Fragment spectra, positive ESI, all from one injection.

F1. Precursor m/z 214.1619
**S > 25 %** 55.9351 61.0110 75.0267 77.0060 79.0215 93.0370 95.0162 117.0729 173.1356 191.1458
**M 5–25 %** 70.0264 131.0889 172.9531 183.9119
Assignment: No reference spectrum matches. No confident formula. RT = 1.2 min

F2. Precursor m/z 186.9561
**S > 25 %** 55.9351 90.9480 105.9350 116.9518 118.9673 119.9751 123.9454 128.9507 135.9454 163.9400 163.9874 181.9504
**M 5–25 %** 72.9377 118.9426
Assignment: Likely inorganic or metal-containing ion. (p = 0.80). RT = 1.2 min

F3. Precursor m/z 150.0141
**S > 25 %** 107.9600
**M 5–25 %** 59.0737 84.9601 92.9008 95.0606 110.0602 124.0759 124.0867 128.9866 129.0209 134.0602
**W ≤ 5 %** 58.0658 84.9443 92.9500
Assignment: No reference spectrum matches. No confident formula. RT = 1.2 min

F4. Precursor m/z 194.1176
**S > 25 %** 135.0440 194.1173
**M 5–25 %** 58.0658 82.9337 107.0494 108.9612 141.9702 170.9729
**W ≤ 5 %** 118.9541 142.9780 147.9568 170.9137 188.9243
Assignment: Ion formula probably C11H16NO2+. This spectrum alone may not be enough to confirm it. (p = 0.76). RT = 1.2 min.
Annotated peaks: 58.0658 = C3H8N+ (loss of C8H8O2); 107.0494 = C7H7O+ (loss of C4H9NO); 135.0440 = C8H7O2+ (loss of C3H9N); 194.1173 = C11H16NO2+ precursor

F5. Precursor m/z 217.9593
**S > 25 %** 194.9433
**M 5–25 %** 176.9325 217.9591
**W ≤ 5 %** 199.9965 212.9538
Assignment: Likely inorganic or metal-containing ion. (p = 0.80). RT = 1.2 min

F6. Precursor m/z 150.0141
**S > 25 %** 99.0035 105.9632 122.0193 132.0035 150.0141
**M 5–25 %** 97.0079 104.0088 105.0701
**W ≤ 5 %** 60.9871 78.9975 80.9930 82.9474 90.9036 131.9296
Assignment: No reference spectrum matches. No confident formula. Precursor loses H2O to 132.0035, CO to 122.0193. RT = 1.2 min

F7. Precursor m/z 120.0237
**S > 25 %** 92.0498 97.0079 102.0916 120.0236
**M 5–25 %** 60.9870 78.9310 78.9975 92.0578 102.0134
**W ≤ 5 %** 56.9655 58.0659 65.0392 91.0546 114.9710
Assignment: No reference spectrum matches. No confident formula. Precursor loses H2O to 102.0134. RT = 1.2 min

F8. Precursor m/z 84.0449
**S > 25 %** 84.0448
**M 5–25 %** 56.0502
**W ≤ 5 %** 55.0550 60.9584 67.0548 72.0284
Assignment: Likely formula C4H5NO ([M+H]+, ion C4H6NO+). (p = 0.80). RT = 1.3 min.
Annotated peaks: 56.0502 = C3H6N+ (loss of CO); 84.0448 = C4H6NO+ precursor

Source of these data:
Acquired on: q-exactive plus
This injection: run type: standard
Study: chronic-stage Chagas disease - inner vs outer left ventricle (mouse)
